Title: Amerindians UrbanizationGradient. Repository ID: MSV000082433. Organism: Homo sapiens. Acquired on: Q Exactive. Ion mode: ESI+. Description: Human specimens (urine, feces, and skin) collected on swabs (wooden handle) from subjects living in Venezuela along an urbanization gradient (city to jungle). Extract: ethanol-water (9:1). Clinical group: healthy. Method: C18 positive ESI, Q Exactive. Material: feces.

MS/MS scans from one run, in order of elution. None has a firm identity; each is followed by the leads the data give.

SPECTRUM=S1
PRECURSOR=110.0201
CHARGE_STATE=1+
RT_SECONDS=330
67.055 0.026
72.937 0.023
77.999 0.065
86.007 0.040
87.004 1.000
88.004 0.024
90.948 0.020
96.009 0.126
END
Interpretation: Reads as magnesium adduct ion (MgC2H4N3O+). A better scan would help confirm this.

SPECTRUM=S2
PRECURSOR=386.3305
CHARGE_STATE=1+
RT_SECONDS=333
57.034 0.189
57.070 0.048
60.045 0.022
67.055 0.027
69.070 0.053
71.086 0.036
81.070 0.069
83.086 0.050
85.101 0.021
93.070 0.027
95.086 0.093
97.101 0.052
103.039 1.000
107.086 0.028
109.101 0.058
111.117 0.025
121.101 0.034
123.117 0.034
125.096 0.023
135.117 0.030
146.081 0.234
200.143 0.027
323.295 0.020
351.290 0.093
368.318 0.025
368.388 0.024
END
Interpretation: By mass alone: 146.081 C6H12NO3+, 109.101 C8H13+, 103.039 C4H7O3+, 97.101 C7H13+, 95.086 C7H11+, 81.070 C6H9+, 69.070 C5H9+, 57.034 C3H5O+.

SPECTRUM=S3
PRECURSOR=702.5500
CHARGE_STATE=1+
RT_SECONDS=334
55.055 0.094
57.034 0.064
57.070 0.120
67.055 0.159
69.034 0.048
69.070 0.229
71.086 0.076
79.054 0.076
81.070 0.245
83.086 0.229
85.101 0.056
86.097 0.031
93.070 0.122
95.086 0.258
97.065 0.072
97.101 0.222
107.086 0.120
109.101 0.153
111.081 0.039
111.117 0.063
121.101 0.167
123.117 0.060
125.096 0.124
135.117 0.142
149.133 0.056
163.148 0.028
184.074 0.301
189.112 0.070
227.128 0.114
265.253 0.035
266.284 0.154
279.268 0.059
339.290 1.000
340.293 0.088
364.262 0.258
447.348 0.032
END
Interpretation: By mass alone: 149.133 C11H17+, 135.117 C10H15+, 123.117 C9H15+, 111.117 C8H15+, 109.101 C8H13+, 107.086 C8H11+, 97.101 C7H13+, 95.086 C7H11+, 93.070 C7H9+, 85.101 C6H13+, 83.086 C6H11+, 81.070 C6H9+, 79.054 C6H7+, 71.086 C5H11+, 69.070 C5H9+, 67.055 C5H7+, 57.070 C4H9+, 57.034 C3H5O+, 55.055 C4H7+.

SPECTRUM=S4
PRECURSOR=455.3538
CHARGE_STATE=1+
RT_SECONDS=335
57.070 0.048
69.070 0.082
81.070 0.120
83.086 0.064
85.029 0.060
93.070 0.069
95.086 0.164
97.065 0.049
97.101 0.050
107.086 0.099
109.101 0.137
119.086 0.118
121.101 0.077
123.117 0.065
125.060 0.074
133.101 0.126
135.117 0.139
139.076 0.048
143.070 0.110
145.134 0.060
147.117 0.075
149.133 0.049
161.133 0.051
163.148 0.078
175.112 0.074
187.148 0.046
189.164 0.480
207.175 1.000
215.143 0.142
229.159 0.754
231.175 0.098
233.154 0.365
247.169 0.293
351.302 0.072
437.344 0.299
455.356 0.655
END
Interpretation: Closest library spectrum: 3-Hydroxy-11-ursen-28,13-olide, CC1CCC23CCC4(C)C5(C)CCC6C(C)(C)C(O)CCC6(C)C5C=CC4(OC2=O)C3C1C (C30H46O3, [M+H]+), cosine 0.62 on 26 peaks; too weak to name it. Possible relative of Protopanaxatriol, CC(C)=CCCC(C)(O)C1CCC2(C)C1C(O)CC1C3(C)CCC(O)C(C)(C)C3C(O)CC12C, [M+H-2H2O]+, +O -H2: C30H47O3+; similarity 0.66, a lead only. Tentative formulas, best first: C30H47O3+ (score 0.84, explains 100%). Assuming C30H47O3+: assigned ions: 437.344 C30H45O2+, 247.169 C16H23O2+, 233.154 C15H21O2+, 231.175 C16H23O+, 229.159 C16H21O+, 215.143 C15H19O+, 207.175 C14H23O+, 189.164 C14H21+, 187.148 C14H19+, 175.112 C12H15O+, 163.148 C12H19+, 161.133 C12H17+, 149.133 C11H17+, 147.117 C11H15+, 143.070 C7H11O3+, 139.076 C8H11O2+, 135.117 C10H15+, 133.101 C10H13+, 125.060 C7H9O2+, 123.117 C9H15+, 119.086 C9H11+, 109.101 C8H13+, 107.086 C8H11+, 97.101 C7H13+, 97.065 C6H9O+, 95.086 C7H11+, 93.070 C7H9+, 85.029 C4H5O2+, 83.086 C6H11+, 81.070 C6H9+, 69.070 C5H9+, 57.070 C4H9+. Neutral losses: H2O to 437.344.

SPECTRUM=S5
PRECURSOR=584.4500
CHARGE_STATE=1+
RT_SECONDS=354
57.070 0.204 C4H9+
67.055 0.116 C5H7+
69.070 0.143 C5H9+
71.086 0.114 C5H11+
81.070 0.458 C6H9+
83.086 0.148 C6H11+
87.044 0.119 C4H7O2+
93.070 0.341 C7H9+
95.049 0.156 C6H7O+
95.086 0.335 C7H11+
97.065 0.148 C6H9O+
99.044 0.151 C5H7O2+
107.086 0.263 C8H11+
109.065 0.191 C7H9O+
109.101 0.240 C8H13+
111.081 0.347 C7H11O+
119.086 0.159 C9H11+
121.101 0.177
123.081 0.126 C8H11O+
125.060 0.112 C7H9O2+
125.096 0.153 C8H13O+
135.080 0.227 C9H11O+
137.096 0.119 C9H13O+
137.132 0.138 C10H17+
145.101 0.124 C11H13+
149.096 0.263 C10H13O+
153.091 1.000 C9H13O2+
165.091 0.131 C10H13O2+
167.107 0.188 C10H15O2+
183.102 0.191 C10H15O3+
195.101 0.139 C11H15O3+
209.117 0.149 C12H17O3+
275.164 0.209 C17H23O3+
293.177 0.122 C17H25O4+
409.331 0.259 C25H45O4+ (loss of C8H17NO3)
447.348 0.122
END
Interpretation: Likely formula C33H58O7 ([M+NH4]+, ion C33H62NO7+).

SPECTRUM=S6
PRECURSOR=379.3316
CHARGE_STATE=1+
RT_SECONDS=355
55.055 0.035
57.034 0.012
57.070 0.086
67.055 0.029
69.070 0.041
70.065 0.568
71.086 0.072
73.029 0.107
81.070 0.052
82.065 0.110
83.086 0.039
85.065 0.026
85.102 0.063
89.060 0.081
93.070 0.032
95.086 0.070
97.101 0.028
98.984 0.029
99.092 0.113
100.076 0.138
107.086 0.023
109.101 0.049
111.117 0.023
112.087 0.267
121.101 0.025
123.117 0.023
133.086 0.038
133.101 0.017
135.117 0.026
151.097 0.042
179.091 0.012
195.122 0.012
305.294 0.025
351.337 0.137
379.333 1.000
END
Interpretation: Neutral losses: CO to 351.337. By mass alone: 133.086 C6H13O3+, 109.101 C8H13+, 99.092 C5H11N2+, 95.086 C7H11+, 93.070 C7H9+, 89.060 C4H9O2+, 85.102 C6H13+, 83.086 C6H11+, 82.065 C5H8N+, 81.070 C6H9+, 73.029 C3H5O2+, 71.086 C5H11+, 70.065 C4H8N+, 69.070 C5H9+, 67.055 C5H7+, 57.070 C4H9+, 55.055 C4H7+. Often a marker: 70.065 (proline immonium); isomers are possible.

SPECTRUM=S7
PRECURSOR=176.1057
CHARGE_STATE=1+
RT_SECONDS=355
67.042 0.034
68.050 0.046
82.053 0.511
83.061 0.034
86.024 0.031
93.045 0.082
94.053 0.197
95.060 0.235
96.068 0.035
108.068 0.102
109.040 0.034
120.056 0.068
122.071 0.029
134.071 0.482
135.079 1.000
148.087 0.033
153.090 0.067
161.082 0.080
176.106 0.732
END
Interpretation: By mass alone: 134.071 C7H8N3+.

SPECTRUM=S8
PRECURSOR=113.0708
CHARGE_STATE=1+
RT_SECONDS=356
54.034 0.120 C3H4N+ (loss of C2H5NO)
70.065 0.049 C4H8N+ (loss of HNCO)
71.061 0.083 C3H7N2+ (loss of C2H2O)
83.061 1.000 C4H7N2+ (loss of CH2O)
84.064 0.021
95.060 0.036
96.081 0.036
113.071 0.079 precursor
END
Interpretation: Likely formula C5H8N2O ([M+H]+, ion C5H9N2O+).

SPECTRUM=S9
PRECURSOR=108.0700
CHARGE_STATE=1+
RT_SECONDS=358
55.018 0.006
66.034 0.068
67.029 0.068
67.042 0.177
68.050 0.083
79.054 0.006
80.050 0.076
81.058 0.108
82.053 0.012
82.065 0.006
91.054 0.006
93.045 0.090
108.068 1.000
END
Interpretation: By mass alone: 93.045 C5H5N2+, 80.050 C5H6N+, 68.050 C4H6N+, 67.029 C3H3N2+, 66.034 C4H4N+.

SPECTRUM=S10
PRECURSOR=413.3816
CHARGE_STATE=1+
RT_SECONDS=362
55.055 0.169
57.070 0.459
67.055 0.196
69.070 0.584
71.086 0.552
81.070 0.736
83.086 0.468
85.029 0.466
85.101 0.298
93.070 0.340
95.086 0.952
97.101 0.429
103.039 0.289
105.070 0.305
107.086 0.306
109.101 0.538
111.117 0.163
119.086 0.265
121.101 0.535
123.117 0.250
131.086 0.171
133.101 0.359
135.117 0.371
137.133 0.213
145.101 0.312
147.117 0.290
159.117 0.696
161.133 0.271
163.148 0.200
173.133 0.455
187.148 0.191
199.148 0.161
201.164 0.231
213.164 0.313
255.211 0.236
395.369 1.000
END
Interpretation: Tentative formulas, best first: C26H53OS+ (score 0.88, explains 95%). If right, neutral C26H52OS, [M+H]+. Assuming C26H53OS+: fragments: 395.369 C26H51S+, 163.148 C12H19+, 137.133 C10H17+, 135.117 C10H15+, 123.117 C9H15+, 111.117 C8H15+, 109.101 C8H13+, 107.086 C8H11+, 97.101 C7H13+, 95.086 C7H11+, 93.070 C7H9+, 85.101 C6H13+, 83.086 C6H11+, 81.070 C6H9+, 71.086 C5H11+, 69.070 C5H9+, 67.055 C5H7+, 57.070 C4H9+, 55.055 C4H7+.

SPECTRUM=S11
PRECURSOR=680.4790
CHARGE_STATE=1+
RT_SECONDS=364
57.070 0.210 C4H9+ from *C(C)(C)C
59.050 0.057 C3H7O+
60.045 0.029
67.055 0.025
69.070 0.025
81.070 0.070 C6H9+
83.086 0.033
87.044 0.052
89.060 0.026
93.070 0.040
95.086 0.072 C7H11+
97.101 0.025
99.044 0.026
107.085 0.039
109.101 0.034
121.101 0.025
133.101 0.041 C10H13+
135.117 0.036
147.117 0.039
149.096 0.030
151.112 0.039
183.102 0.031
327.078 0.118 C18H16O4P+
383.141 0.316 C22H24O4P+
439.203 0.515 C26H32O4P+
440.209 0.047
447.346 0.027
495.266 1.000 C30H40O4P+ (loss of C12H27N)
496.270 0.076
508.509 0.030
551.329 0.508 C34H48O4P+ (loss of C8H19N)
552.333 0.054
607.392 0.472 C38H56O4P+ (loss of C4H11N)
608.394 0.051
663.454 0.213 C42H64O4P+ (loss of NH3)
664.454 0.029
END
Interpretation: Likely Tris(2,4-di-tert-butylphenyl)phosphate, CC(C)(C)c1ccc(OP(=O)(Oc2ccc(C(C)(C)C)cc2C(C)(C)C)Oc2ccc(C(C)(C)C)cc2C(C)(C)C)c(C(C)(C)C)c1 (C42H63O4P, [M+NH4]+).
Possible structures for C42H63O4P [M+NH4]+ (probability): 83% Tris(2,4-di-tert-butylphenyl)phosphate, CC(C)(C)c1ccc(OP(=O)(Oc2ccc(C(C)(C)C)cc2C(C)(C)C)Oc2ccc(C(C)(C)C)cc2C(C)(C)C)c(C(C)(C)C)c1 | 17% not listed

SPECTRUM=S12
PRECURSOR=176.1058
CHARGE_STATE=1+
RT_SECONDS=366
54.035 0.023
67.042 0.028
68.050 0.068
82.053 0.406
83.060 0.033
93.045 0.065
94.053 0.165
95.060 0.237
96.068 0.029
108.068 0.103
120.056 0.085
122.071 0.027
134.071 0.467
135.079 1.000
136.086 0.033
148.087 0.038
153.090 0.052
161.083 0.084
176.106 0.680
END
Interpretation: By mass alone: 134.071 C7H8N3+, 120.056 C6H6N3+, 68.050 C4H6N+.

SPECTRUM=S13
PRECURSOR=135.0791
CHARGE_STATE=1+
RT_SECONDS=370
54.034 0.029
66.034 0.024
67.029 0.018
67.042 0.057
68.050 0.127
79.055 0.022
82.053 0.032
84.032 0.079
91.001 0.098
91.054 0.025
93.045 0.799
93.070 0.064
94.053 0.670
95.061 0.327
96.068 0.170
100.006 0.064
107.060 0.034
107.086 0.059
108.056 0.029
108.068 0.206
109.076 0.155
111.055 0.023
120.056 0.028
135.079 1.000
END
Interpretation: Neutral losses: HCN to 108.068. By mass alone: 107.086 C8H11+, 95.061 C5H7N2+, 93.070 C7H9+, 93.045 C5H5N2+, 68.050 C4H6N+.

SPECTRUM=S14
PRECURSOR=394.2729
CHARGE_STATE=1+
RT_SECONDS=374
55.055 0.063 C4H7+
57.034 0.094 C3H5O+
57.070 0.100 C4H9+
67.054 0.021
69.070 0.154 C5H9+
71.086 0.116 C5H11+
79.054 0.021
81.070 0.122 C6H9+
83.086 0.192 C6H11+
85.101 0.065 C6H13+
86.097 0.021
89.060 0.043
93.070 0.044 C7H9+
95.086 0.083 C7H11+
97.101 0.202 C7H13+
98.984 0.358
107.085 0.035
109.101 0.051 C8H13+
111.117 0.091 C8H15+
121.101 0.021
125.132 0.038
133.101 0.022
137.000 0.049
155.011 1.000
157.123 0.035
159.117 0.039
227.201 0.033
240.268 0.087 C16H34N+ (loss of C5H7NaO2S)
END
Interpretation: Best ion formula, uncertain: C21H41NNaO2S+. Another ion of the same compound would help confirm this.

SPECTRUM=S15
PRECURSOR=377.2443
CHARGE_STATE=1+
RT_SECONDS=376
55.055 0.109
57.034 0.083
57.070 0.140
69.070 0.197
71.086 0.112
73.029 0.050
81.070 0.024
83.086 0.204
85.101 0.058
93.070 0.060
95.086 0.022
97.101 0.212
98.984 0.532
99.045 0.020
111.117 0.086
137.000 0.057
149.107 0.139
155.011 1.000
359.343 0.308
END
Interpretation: By mass alone: 149.107 C9H13N2+, 111.117 C8H15+, 97.101 C7H13+, 93.070 C7H9+, 85.101 C6H13+, 83.086 C6H11+, 71.086 C5H11+, 69.070 C5H9+, 57.070 C4H9+, 57.034 C3H5O+, 55.055 C4H7+.

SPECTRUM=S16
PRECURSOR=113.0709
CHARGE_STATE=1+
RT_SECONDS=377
54.034 0.120 C3H4N+ (loss of C2H5NO)
70.065 0.062 C4H8N+ (loss of HNCO)
71.061 0.094 C3H7N2+ (loss of C2H2O)
72.081 0.027
83.061 1.000 C4H7N2+ (loss of CH2O)
85.076 0.022
89.002 0.023
95.060 0.047 C5H7N2+ (loss of H2O)
96.081 0.047
113.071 0.103 precursor
END
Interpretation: Likely formula C5H8N2O ([M+H]+, ion C5H9N2O+).
